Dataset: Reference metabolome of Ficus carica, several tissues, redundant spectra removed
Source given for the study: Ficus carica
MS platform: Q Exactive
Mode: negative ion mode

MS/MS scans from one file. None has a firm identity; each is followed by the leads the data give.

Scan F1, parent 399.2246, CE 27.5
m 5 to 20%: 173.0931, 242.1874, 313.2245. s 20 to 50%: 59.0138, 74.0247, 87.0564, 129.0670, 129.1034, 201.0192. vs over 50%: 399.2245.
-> Tentative composition C18H31N4O6-. Confidence 0.57.
Peak formulas, by exact mass: 59.0138: C2H3O2- | 74.0247: C2H4NO2- | 87.0564: C3H7N2O- | 129.0670: C5H9N2O2- | 129.1034: C6H13N2O- | 173.0931: C7H13N2O3- | 242.1874: C12H24N3O2- (C6H7NO4 lost) | 313.2245: C15H29N4O3- (C3H2O3 lost) | 399.2245: C18H31N4O6- precursor

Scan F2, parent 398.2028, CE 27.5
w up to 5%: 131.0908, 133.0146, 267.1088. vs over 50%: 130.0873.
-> Candidate ion formulas, none certain: C16H32NO10- (80% of fragment height). Assuming C16H32NO10-: fragment formulas: 267.1088 C10H19O8-, 130.0873 C6H12NO2-.

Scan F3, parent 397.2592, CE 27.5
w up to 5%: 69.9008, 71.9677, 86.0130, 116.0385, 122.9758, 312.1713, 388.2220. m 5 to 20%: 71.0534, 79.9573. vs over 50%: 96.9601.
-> Tentative composition C22H37O6-. Much of the strong signal is not assigned to this ion.

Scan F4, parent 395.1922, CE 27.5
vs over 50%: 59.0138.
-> Tentative composition C17H31O10-. Confidence 0.66.
Peak formulas, by exact mass: 59.0138: C2H3O2-

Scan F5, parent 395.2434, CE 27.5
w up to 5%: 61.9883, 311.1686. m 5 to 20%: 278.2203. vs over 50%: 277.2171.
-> Tentative composition C22H35O6-. Confidence 0.78.
Peak formulas, by exact mass: 277.2171: C18H29O2- (C4H6O4 lost)

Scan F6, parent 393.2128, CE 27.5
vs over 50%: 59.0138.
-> Ion C18H33O9-, likely [M-H]- of C18H34O9; structure open. Confidence 0.83.
Peak formulas, by exact mass: 59.0138: C2H3O2-

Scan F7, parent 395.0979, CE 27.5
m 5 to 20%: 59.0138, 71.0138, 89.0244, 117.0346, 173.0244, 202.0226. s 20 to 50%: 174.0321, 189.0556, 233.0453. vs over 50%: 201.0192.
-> Tentative composition C18H19O10-. Confidence 0.61.
Peak formulas, by exact mass: 59.0138: C2H3O2- | 71.0138: C3H3O2- | 89.0244: C3H5O3- | 117.0346: C8H5O- | 174.0321: C10H6O3-• | 189.0556: C11H9O3- | 233.0453: C12H9O5- (C6H10O5 lost)
Structure candidates for C18H20O10 [M-H]-, most likely first: COc1c(C=CC(=O)O)c(OC2OC(CO)C(O)C(O)C2O)cc2occc12 16% | something else 84%

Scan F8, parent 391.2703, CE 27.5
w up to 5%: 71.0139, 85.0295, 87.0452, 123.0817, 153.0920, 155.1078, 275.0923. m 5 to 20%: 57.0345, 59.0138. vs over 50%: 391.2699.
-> Tentative composition C20H39O7-. Confidence 0.76.
Peak formulas, by exact mass: 57.0345: C3H5O- | 59.0138: C2H3O2- | 71.0139: C3H3O2- | 85.0295: C4H5O2- | 87.0452: C4H7O2- | 123.0817: C8H11O- | 153.0920: C9H13O2- | 155.1078: C9H15O2- | 391.2699: C20H39O7- precursor

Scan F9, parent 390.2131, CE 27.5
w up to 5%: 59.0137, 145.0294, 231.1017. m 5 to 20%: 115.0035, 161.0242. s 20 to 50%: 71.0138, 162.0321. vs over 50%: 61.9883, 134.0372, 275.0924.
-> Fragments with one fitting formula: 115.0035 C4H3O4-, 71.0138 C3H3O2-.

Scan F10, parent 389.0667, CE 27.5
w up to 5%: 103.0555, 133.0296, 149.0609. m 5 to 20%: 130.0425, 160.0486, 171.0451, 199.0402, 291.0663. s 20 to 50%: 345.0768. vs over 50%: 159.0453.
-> Tentative composition C22H13O7-. Confidence 0.85.
Peak formulas, by exact mass: 130.0425: C9H6O-• | 133.0296: C8H5O2- | 159.0453: C10H7O2- | 171.0451: C11H7O2- | 199.0402: C12H7O3- (C10H6O4 lost) | 291.0663: C18H11O4- (C4H2O3 lost) | 345.0768: C21H13O5- (CO2 lost)
Structure candidates for C22H14O7 [M-H]-, most likely first: O=C(O)c1c(O)cc2c(O)cccc2c1C(=O)c1cc2cccc(O)c2cc1O 13% | something else 87%

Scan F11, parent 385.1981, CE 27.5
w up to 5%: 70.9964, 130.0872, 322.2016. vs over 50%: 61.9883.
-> Tentative composition C18H29N2O7-. Confidence 0.53.

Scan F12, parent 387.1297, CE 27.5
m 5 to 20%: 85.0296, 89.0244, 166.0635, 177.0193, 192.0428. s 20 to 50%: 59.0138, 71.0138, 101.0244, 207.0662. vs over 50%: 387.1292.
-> [M-H]- of C17H24O10; a weak lead is COc1cc(C(=O)CCOC2OC(CO)C(O)C(O)C2O)cc(OC)c1O or something close to it. Confidence 0.50.
Peak formulas, by exact mass: 59.0138: C2H3O2- | 71.0138: C3H3O2- | 85.0296: C4H5O2- | 89.0244: C3H5O3- | 101.0244: C4H5O3- | 166.0635: C9H10O3-• | 177.0193: C9H5O4- | 192.0428: C10H8O4-• | 207.0662: C11H11O4- (C6H12O6 lost) | 387.1292: C17H23O10- precursor
Structure candidates for C17H24O10 [M-H]-, most likely first: COc1cc(C(=O)CCOC2OC(CO)C(O)C(O)C2O)cc(OC)c1O 19% | something else 81%

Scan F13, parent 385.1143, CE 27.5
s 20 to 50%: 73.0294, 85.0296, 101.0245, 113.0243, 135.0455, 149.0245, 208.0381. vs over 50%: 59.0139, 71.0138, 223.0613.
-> [M-H]- of C17H22O10; a weak lead is COc1cc(C=CC(=O)OC2C(CO)OC(O)C(O)C2O)cc(OC)c1O or something close to it. Confidence 0.51.
Peak formulas, by exact mass: 59.0139: C2H3O2- | 71.0138: C3H3O2- | 73.0294: C3H5O2- | 85.0296: C4H5O2- | 101.0245: C4H5O3- | 113.0243: C5H5O3- | 135.0455: C8H7O2- | 149.0245: C8H5O3- | 208.0381: C10H8O5-• | 223.0613: C11H11O5- (C6H10O5 lost)
Structure candidates for C17H22O10 [M-H]-, most likely first: Sinapoylhexoside, COc1cc(C=CC(=O)OC2OC(CO)C(O)C(O)C2O)cc(OC)c1O 16% | COc1cc(C=CC(=O)OC2C(O)C(O)OC(CO)C2O)cc(OC)c1O 5% | COc1cc(C=CC(=O)OC2C(CO)OC(O)C(O)C2O)cc(OC)c1O 4% | something else 75%

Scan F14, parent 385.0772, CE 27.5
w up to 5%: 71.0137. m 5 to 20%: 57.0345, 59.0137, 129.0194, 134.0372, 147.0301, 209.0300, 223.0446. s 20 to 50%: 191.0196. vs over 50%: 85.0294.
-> Likely O-Feruloylgalactaric acid, COc1cc(C=CC(=O)OC(C(=O)O)C(O)C(O)C(O)C(=O)O)ccc1O (C16H18O11, [M-H]-). Class: Organooxygen compounds. Confidence 0.82.
Peak formulas, by exact mass: 57.0345: C3H5O- | 59.0137: C2H3O2- acetate or sugar cross-ring ion | 71.0137: C3H3O2- | 85.0294: C4H5O2- | 129.0194: C5H5O4- | 147.0301: C5H7O5- | 191.0196: C6H7O7- from *C(C(=O)O)C(O)C(O)C(O)C(=O)O | 209.0300: C6H9O8- from *OC(C(=O)O)C(O)C(O)C(O)C(=O)O
Structure candidates for C16H18O11 [M-H]-, most likely first: O-Feruloylgalactaric acid, COc1cc(C=CC(=O)OC(C(=O)O)C(O)C(O)C(O)C(=O)O)ccc1O 82% | something else 18%

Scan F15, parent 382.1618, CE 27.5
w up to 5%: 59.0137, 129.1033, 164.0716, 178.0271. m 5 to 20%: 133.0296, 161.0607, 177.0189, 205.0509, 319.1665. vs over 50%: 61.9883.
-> Candidate ion formulas, none certain: C17H24N3O7- (92% of fragment height). Assuming C17H24N3O7-: assigned ions: 205.0509 C11H9O4-, 177.0189 C9H5O4-, 161.0607 C10H9O2-, 133.0296 C8H5O2-, 59.0137 C2H3O2-.

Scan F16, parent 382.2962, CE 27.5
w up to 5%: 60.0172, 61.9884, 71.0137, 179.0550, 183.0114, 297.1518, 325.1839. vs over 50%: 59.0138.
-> Fragments with one fitting formula: 59.0138 C2H3O2-. Candidate ion formulas, none certain: C22H40NO4- (57% of fragment height). The first would be C22H41NO4 as [M-H]-.

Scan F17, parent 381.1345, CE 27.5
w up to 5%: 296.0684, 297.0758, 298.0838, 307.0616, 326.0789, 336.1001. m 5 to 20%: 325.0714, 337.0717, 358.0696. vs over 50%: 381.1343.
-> Composition C22H21O6-; not identified further. Confidence 1.00.
Peak formulas, by exact mass: 307.0616: C18H11O5- (C4H10O lost) | 325.0714: C18H13O6- (C4H8 lost) | 336.1001: C20H16O5-• | 337.0717: C19H13O6- (C3H8 lost) | 381.1343: C22H21O6- precursor

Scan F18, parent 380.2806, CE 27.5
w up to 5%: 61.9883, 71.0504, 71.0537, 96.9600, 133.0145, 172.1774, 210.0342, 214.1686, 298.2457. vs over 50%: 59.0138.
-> Fragments with one fitting formula: 59.0138 C2H3O2-. Candidate ion formulas, none certain: C22H38NO4- (48% of fragment height). The first would be C22H39NO4 as [M-H]-.

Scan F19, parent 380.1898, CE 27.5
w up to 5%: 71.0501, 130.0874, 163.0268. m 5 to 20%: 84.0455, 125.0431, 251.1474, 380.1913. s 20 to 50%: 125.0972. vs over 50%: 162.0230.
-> Ion C20H30NO4S-, likely [M-H]- of C20H31NO4S; structure open. Class: Carboxylic acids and derivatives. Confidence 0.85.
Peak formulas, by exact mass: 84.0455: C4H6NO- | 125.0431: C7H9S- | 125.0972: C8H13O- | 162.0230: C5H8NO3S- | 251.1474: C15H23OS- (C5H7NO3 lost) | 380.1913: C20H30NO4S- precursor
Structure candidates for C20H31NO4S [M-H]-, most likely first: CC(=O)NC(CSCc1cc(C(C)(C)C)c(O)c(C(C)(C)C)c1)C(=O)O 18% | something else 82%

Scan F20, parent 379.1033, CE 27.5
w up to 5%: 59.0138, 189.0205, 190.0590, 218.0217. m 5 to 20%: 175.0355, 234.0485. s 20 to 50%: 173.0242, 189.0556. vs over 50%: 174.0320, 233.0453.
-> Ion C18H19O9-, likely [M-H]- of C18H20O9; structure open. Confidence 0.73.
Peak formulas, by exact mass: 174.0320: C10H6O3-• | 189.0556: C11H9O3- (C7H10O6 lost) | 233.0453: C12H9O5- (C6H10O4 lost)

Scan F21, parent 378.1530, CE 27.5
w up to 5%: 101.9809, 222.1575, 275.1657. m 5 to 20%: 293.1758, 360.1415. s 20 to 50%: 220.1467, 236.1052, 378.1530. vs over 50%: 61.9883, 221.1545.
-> No annotation.

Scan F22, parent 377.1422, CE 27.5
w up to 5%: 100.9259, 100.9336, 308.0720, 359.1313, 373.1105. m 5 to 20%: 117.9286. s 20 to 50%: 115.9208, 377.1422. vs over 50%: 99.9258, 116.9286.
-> Reads as iron adduct ion (FeC16H32NO3Cl-). Confidence 0.59.

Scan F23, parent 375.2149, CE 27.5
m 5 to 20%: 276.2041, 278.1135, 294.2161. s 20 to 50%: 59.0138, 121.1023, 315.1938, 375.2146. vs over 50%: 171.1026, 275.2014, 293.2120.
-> Neutral losses: C2H4O2 to 315.1938. Fragments with one fitting formula: 171.1026 C9H15O3-, 121.1023 C9H13-, 59.0138 C2H3O2-.

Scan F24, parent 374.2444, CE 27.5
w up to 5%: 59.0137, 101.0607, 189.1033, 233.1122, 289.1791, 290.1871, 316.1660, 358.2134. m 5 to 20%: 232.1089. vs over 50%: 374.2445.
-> Ion C21H32N3O3-, likely [M-H]- of C21H33N3O3; structure open. Confidence 0.80.
Peak formulas, by exact mass: 59.0137: C2H3O2- | 101.0607: C5H9O2- | 189.1033: C11H13N2O- (C10H19NO2 lost) | 232.1089: C12H14N3O2- (C9H18O lost) | 289.1791: C16H23N3O2-• | 290.1871: C16H24N3O2- (C5H8O lost) | 358.2134: C20H28N3O3- (CH4 lost) | 374.2445: C21H32N3O3- precursor
Structure candidates for C21H33N3O3 [M-H]-, most likely first: CC(C)(C)C(=O)Nc1cc(NC(=O)C(C)(C)C)cc(NC(=O)C(C)(C)C)c1 47% | CC(C)(C)C(=O)Nc1ccc(NC(=O)C(C)(C)C)c(NC(=O)C(C)(C)C)c1 4% | N-[3,5-bis(2-methylbutanoylamino)phenyl]-2-methylbutanamide, CCC(C)C(=O)Nc1cc(NC(=O)C(C)CC)cc(NC(=O)C(C)CC)c1 4% | something else 45%

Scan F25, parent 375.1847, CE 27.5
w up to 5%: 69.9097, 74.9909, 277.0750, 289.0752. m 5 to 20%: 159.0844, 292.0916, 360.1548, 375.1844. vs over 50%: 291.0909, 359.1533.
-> Candidate ion formulas, none certain: C20H28N2O3P- (53% of fragment height); C21H28ClN2O2- (53% of fragment height).

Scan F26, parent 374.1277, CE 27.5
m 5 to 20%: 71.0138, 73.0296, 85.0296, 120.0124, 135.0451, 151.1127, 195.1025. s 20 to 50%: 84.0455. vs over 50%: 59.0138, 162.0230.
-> Tentative composition C16H24NO7S-. Class: Carboxylic acids and derivatives. Confidence 0.78.
Peak formulas, by exact mass: 59.0138: C2H3O2- | 71.0138: C3H3O2- | 73.0296: C3H5O2- | 84.0455: C4H6NO- | 85.0296: C4H5O2- | 120.0124: C3H6NO2S- | 135.0451: C8H7O2- | 151.1127: C10H15O- | 162.0230: C5H8NO3S- | 195.1025: C11H15O3- (C5H9NO4S lost)

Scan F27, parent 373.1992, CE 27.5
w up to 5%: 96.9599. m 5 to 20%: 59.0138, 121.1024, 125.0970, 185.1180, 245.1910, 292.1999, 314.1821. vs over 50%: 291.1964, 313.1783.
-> Neutral losses: C2H4O2 to 313.1783. Fragments with one fitting formula: 125.0970 C8H13O-, 121.1024 C9H13-, 59.0138 C2H3O2-.

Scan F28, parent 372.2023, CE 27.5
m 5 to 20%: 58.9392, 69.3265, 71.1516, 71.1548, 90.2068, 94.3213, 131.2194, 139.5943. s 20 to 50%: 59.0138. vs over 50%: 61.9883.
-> Tentative composition C18H30NO7-. Confidence 0.86.
Peak formulas, by exact mass: 59.0138: C2H3O2-

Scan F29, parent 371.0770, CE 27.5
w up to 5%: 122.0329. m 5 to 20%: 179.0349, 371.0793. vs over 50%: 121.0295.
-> Ion C19H15O8-, likely [M-H]- of C19H16O8; structure open. Confidence 0.85.
Peak formulas, by exact mass: 121.0295: C7H5O2- | 179.0349: C9H7O4- (C10H8O4 lost) | 371.0793: C19H15O8- precursor

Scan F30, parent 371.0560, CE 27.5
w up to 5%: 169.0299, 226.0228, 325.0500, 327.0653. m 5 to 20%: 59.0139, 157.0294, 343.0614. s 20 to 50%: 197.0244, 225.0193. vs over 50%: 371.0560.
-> Tentative composition C22H11O6-. Confidence 0.62.
Peak formulas, by exact mass: 343.0614: C21H11O5- (CO lost) | 371.0560: C22H11O6- precursor
